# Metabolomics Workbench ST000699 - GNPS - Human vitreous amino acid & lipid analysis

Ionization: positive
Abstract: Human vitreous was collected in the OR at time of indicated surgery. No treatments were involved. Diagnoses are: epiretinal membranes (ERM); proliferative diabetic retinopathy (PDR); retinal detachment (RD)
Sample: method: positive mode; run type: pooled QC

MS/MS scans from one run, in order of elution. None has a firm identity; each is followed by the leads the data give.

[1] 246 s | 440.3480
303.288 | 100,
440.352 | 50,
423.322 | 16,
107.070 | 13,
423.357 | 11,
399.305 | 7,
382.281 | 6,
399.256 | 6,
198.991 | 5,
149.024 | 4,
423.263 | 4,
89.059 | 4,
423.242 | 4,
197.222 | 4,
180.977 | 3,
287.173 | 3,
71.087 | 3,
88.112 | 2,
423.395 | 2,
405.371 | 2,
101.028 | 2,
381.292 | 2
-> Neutral losses: NH3 to 423.322. Tentative formulas, best first: C24H46N3O4+ (50% of fragment height). If right, neutral C24H45N3O4, [M+H]+. Under C24H46N3O4+: fragments: 423.322 C24H43N2O4+, 149.024 C8H5O3+, 107.070 C4H11O3+.

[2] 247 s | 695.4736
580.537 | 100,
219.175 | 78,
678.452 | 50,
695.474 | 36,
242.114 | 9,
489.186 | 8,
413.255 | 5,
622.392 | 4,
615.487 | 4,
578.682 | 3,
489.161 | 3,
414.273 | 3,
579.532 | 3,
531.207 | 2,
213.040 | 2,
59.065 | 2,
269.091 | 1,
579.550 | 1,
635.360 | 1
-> Tentative composition C40H63N4O6+. Estimated probability 0.67.
Peaks: m/z 695.474 precursor; m/z 678.452 C40H60N3O6+ (loss of NH3); m/z 413.255 C23H33N4O3+; m/z 242.114 C10H16N3O4+; m/z 219.175 C15H23O+

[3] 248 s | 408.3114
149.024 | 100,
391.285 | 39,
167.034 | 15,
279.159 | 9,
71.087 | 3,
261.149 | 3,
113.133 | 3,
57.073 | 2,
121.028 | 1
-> Ion C24H42NO4+, likely [M+NH4]+ of C24H38O4; structure open. Class: Benzene and substituted derivatives. Estimated probability 0.87.
Ranked candidates for C24H38O4 [M+NH4]+: 30% Bis(2-ethylhexyl) terephthalate, CCCCC(CC)COC(=O)c1ccc(C(=O)OCC(CC)CCCC)cc1; 9% bis(2-ethylhexyl) benzene-1,3-dicarboxylate, CCCCC(CC)COC(=O)c1cccc(C(=O)OCC(CC)CCCC)c1; 6% dioctyl benzene-1,4-dicarboxylate, CCCCCCCCOC(=O)c1ccc(C(=O)OCCCCCCCC)cc1; 4% bis(6-methylheptyl) benzene-1,3-dicarboxylate, CC(C)CCCCCOC(=O)c1cccc(C(=O)OCCCCCC(C)C)c1; 4% dioctyl benzene-1,3-dicarboxylate, CCCCCCCCOC(=O)c1cccc(C(=O)OCCCCCCCC)c1; 47% something else
Peaks: m/z 391.285 C24H39O4+ (loss of NH3); m/z 279.159 C16H23O4+; m/z 167.034 C8H7O4+; m/z 149.024 C8H5O3+

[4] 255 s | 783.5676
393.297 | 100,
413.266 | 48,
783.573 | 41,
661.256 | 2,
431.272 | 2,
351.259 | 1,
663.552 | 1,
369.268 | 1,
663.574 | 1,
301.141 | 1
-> Ion C46H80NaO8+, likely [M+Na]+ of C46H80O8; structure open. Estimated probability 0.83.
Peaks: m/z 783.573 precursor; m/z 393.297 C22H42NaO4+

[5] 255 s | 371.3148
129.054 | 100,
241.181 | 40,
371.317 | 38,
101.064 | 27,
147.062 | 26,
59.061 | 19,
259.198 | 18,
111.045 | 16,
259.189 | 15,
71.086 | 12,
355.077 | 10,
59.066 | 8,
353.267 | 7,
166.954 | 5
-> [M+H]+ of C22H42O4; best candidate, uncertain: Di(2-ethylhexyl) adipate, CCCCC(CC)COC(=O)CCCCC(=O)OCC(CC)CCCC. Class: Fatty Acyls. A better scan would help confirm this. Estimated probability 0.65.
Ranked candidates for C22H42O4 [M+H]+: 65% Di(2-ethylhexyl) adipate, CCCCC(CC)COC(=O)CCCCC(=O)OCC(CC)CCCC; 4% bis(2,2,4-trimethylpentyl) hexanedioate, CC(C)CC(C)(C)COC(=O)CCCCC(=O)OCC(C)(C)CC(C)C; 3% Dioctyl adipate, CCCCCCCCOC(=O)CCCCC(=O)OCCCCCCCC; 28% something else
Peaks: m/z 371.317 precursor; m/z 259.189 C14H27O4+; m/z 241.181 C14H25O3+; m/z 129.054 C6H9O3+; m/z 111.045 C6H7O2+; m/z 71.086 C5H11+

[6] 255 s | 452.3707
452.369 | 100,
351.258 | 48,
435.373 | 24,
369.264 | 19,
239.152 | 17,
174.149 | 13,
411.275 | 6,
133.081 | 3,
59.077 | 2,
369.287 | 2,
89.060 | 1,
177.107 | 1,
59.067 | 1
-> Tentative composition C25H51NNaO4+. This ion alone may not settle the call.

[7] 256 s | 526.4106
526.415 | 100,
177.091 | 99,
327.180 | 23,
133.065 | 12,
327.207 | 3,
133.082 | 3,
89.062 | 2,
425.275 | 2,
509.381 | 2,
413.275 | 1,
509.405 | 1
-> Tentative formulas, best first: C30H56NO6+ (78% of fragment height). Under C30H56NO6+: peaks explained: 327.180 C17H27O6+, 177.091 C11H13O2+, 133.065 C9H9O+.

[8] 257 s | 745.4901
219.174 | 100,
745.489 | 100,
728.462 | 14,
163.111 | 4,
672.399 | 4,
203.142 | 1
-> [M+NH4]+ of C44H61N3O6; best candidate, uncertain: CC(C)(C)c1cc(Cn2c(=O)n(Cc3cc(C(C)(C)C)c(O)c(C(C)(C)C)c3)c(=O)n(Cc3cc(C(C)(C)C)c(O)c(C(C)(C)C)c3)c2=O)ccc1O. Class: Benzene and substituted derivatives. Estimated probability 0.67.
Ranked candidates for C44H61N3O6 [M+NH4]+: 67% CC(C)(C)c1cc(Cn2c(=O)n(Cc3cc(C(C)(C)C)c(O)c(C(C)(C)C)c3)c(=O)n(Cc3cc(C(C)(C)C)c(O)c(C(C)(C)C)c3)c2=O)ccc1O; 33% something else
Peaks: m/z 745.489 precursor; m/z 728.462 C44H62N3O6+ (loss of NH3); m/z 219.174 C15H23O+; m/z 163.111 C11H15O+
